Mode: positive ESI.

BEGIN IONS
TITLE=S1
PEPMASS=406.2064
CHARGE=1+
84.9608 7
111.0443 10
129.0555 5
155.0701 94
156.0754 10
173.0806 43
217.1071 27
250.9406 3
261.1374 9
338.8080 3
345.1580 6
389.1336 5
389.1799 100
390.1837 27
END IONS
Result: Tentatively 1,4,7,14,17-pentaoxacyclotricosane-8,13,18,23-tetrone, O=C1CCCCC(=O)OCCOC(=O)CCCCC(=O)OCCOCCO1 or a related isomer (C18H28O9, [M+NH4]+). Likely class: Carboxylic acids and derivatives. Confidence 0.53. Eluted at 664 s.
Assigned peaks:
- 111.0443 = C6H7O2+
- 129.0555 = C6H9O3+
- 217.1071 = C10H17O5+ (loss of C8H15NO4)
- 345.1580 = C16H25O8+ (loss of C2H7NO)
- 389.1799 = C18H29O9+ (loss of NH3)
Ranked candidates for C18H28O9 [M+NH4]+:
- 0.49 1,4,7,14,17-pentaoxacyclotricosane-8,13,18,23-tetrone, O=C1CCCCC(=O)OCCOC(=O)CCCCC(=O)OCCOCCO1
- 0.51 none of these

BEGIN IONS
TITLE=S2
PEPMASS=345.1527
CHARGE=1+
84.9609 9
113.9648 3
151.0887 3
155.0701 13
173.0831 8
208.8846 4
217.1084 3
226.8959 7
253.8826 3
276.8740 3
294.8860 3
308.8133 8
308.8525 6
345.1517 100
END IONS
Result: Best ion formula, uncertain: C16H25O8+. Another ion of the same compound would help confirm this. Eluted at 664 s.

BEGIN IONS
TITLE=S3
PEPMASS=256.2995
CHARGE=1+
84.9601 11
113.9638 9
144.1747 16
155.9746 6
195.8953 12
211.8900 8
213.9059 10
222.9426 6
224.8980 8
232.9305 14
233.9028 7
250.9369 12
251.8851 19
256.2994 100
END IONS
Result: Reads as inorganic or metal-containing ion. Confidence 0.80. Eluted at 666 s.

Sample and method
Sample origin: Homo sapiens
MS platform: Q Exactive
Preparation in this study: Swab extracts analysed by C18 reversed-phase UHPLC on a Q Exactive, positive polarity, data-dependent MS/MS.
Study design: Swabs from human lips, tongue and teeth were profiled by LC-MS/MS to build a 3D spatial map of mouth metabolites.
Material: mouth swab
Method: C18 RP-UHPLC, Q Exactive, positive mode
Dataset: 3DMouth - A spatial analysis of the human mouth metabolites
